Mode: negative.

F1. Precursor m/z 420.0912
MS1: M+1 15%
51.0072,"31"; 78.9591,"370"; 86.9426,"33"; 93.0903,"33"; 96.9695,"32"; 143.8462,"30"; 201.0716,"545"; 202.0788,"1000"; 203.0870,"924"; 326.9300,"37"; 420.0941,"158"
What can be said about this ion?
Likely copper adduct ion: CuC17H27NO5S-. Estimated probability 0.52. Retention time: 6.3 min. Energy setting: 40.

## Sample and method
Acquired on: Thermo Orbitrap Exploris 120
Preparation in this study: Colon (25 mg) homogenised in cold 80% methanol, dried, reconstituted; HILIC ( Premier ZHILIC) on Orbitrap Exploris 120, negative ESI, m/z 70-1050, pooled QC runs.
This injection: run type: pooled QC; material: Colon; chromatography: HILIC; Premier ZHILIC column (2.1 × 100 mm, 1.7 μm)
Dataset: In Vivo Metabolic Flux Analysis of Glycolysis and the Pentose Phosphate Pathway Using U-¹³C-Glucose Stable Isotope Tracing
